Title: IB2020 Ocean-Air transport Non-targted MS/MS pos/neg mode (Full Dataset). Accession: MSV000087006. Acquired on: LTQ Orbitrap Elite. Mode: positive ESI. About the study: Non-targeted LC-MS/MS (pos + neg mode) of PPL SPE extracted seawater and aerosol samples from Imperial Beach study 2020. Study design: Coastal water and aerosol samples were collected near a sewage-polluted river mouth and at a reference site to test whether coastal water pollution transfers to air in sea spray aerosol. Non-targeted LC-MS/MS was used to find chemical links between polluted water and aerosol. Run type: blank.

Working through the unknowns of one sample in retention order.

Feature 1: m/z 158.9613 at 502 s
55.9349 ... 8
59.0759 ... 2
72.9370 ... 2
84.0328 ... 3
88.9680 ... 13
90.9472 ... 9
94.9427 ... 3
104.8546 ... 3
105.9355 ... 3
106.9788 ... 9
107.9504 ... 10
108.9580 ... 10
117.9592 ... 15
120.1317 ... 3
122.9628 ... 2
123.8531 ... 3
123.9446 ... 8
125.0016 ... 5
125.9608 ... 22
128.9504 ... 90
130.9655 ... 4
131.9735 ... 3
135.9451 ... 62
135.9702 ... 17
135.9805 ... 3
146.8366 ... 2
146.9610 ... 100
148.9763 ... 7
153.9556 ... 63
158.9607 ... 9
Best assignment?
Likely inorganic or metal-containing ion.

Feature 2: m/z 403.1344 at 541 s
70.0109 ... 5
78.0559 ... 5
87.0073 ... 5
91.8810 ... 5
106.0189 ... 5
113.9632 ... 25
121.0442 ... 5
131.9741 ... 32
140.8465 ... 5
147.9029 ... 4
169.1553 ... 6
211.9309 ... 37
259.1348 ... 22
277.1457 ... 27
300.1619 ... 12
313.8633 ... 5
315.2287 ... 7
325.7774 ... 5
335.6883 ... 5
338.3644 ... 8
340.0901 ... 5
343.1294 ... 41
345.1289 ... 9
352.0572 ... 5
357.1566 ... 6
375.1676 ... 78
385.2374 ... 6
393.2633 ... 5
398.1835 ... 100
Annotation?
Reads as iron adduct ion (FeC16H31N2O4S+).

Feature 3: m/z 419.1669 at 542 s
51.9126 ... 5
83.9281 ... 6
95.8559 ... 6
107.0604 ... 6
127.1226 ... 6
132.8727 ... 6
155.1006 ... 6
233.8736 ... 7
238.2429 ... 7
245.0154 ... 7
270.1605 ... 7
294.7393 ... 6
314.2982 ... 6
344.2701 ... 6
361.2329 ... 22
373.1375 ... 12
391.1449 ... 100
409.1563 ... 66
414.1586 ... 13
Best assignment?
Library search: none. No formula scored well.

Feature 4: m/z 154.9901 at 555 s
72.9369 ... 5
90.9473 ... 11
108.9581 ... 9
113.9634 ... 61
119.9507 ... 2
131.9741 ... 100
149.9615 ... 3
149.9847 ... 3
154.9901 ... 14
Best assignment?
Likely inorganic or metal-containing ion.

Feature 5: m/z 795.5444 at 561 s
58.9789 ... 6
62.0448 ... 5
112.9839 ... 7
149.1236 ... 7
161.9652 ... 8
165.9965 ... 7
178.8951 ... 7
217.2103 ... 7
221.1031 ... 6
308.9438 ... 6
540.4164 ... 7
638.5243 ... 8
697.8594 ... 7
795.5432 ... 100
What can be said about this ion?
Ion formula C39H80NaO14+; adduct and structure open. This ion alone may not settle the call.

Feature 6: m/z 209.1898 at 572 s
63.9911 ... 3
74.9796 ... 4
95.8736 ... 4
96.0947 ... 3
120.0546 ... 3
125.0960 ... 8 [C8H13O+]
135.1160 ... 7 [C10H15+]
147.1779 ... 3
149.1335 ... 3
152.0200 ... 3
153.1271 ... 11 [C10H17O+]
167.1426 ... 13 [C11H19O+]
199.0594 ... 4
209.1893 ... 100 [precursor]
Which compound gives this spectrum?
Ion C14H25O+, likely [M+H]+ of C14H24O; structure open.

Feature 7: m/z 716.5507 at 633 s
51.0218 ... 2
56.8902 ... 2
84.9359 ... 2
87.0436 ... 8 [C4H7O2+]
89.0594 ... 84 [C4H9O2+]
107.0699 ... 7 [C4H11O3+]
130.0862 ... 4
131.0695 ... 5 [C6H11O3+]
133.0858 ... 100 [C6H13O3+]
177.1117 ... 23 [C8H17O4+]
221.1387 ... 2
264.0124 ... 2
282.8354 ... 2
355.1741 ... 2
668.6520 ... 2
Annotation?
Ion C36H78NO12+, likely [M+NH4]+ of C36H74O12; structure open.
Possible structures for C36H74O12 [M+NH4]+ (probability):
- CCCCCCCCCCCCCCOCCOCCOCCOCCOCCOCCOCCOCCOCCOCCOCCO, p=46%
- other, p=54%

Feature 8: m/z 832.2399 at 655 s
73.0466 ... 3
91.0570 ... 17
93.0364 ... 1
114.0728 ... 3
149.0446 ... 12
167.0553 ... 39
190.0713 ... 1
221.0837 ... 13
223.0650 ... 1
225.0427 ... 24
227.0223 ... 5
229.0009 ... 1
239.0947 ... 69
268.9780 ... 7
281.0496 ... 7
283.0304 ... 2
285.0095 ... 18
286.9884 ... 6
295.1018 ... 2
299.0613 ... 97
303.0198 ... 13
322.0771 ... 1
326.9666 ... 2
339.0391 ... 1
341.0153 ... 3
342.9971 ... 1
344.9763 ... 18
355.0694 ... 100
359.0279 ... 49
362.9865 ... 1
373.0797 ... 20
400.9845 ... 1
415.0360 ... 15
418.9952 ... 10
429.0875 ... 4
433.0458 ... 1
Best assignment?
Likely siloxane background ion.

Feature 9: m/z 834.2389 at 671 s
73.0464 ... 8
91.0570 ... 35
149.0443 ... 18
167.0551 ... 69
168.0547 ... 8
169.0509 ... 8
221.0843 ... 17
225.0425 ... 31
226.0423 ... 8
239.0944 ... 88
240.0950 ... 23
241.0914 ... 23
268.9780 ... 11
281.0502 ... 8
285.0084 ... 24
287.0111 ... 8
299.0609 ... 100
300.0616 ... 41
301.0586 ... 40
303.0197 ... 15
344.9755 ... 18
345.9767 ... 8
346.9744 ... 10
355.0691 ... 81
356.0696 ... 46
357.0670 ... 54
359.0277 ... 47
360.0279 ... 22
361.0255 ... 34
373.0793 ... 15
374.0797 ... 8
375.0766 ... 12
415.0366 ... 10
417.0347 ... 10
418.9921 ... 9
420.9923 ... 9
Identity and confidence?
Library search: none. No formula scored well.

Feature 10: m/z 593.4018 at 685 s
60.9735 ... 1
70.8921 ... 1
73.0282 ... 1 [C3H5O2+]
89.0593 ... 3
146.1666 ... 2
155.0446 ... 1
189.1112 ... 1 [C9H17O4+]
192.1839 ... 2
195.0986 ... 3 [C9H16NaO3+]
211.0935 ... 13 [C9H16NaO4+]
227.1258 ... 3 [C10H20NaO4+]
233.1594 ... 2
240.2521 ... 2
240.7939 ... 1
267.0629 ... 1
281.1707 ... 2 [C14H26NaO4+]
313.2320 ... 3
335.2164 ... 2
337.1604 ... 5 [C16H26NaO6+]
383.3151 ... 10 [C23H43O4+]
405.2226 ... 5 [C21H34NaO6+]
405.2929 ... 3
421.2172 ... 4
457.7226 ... 1
481.2751 ... 12 [C24H42NaO8+]
504.1800 ... 2
505.3501 ... 7
572.2484 ... 2
593.4010 ... 100 [precursor]
Annotation?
Tentative composition C32H58NaO8+.

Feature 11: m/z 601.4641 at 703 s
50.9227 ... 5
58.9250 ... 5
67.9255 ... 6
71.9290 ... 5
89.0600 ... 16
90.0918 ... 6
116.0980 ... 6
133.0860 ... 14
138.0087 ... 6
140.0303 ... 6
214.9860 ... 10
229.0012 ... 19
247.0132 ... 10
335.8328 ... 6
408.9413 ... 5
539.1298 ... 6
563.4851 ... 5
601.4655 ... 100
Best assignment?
Ion formula C32H66NaO8+; adduct and structure open. This ion alone may not settle the call.

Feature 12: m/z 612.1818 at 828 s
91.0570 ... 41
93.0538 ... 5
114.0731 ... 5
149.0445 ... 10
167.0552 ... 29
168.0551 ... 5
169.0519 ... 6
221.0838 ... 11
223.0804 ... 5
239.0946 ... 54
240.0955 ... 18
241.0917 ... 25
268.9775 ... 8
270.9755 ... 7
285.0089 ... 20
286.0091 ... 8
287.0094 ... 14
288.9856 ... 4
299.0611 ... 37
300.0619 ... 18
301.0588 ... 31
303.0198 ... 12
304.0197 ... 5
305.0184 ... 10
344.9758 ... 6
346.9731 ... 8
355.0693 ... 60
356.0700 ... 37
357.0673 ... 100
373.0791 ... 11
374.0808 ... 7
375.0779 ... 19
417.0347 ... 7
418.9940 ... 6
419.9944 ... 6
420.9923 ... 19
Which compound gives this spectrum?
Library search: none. No formula scored well.

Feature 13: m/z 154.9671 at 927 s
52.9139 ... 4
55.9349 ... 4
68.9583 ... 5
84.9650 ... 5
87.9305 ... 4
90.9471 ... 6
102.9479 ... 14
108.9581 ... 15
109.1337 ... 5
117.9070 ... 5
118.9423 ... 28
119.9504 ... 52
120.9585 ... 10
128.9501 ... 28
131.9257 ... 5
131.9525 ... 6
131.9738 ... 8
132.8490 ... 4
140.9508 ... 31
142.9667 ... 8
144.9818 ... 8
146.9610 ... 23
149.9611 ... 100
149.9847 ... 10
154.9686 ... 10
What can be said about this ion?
Likely inorganic or metal-containing ion.
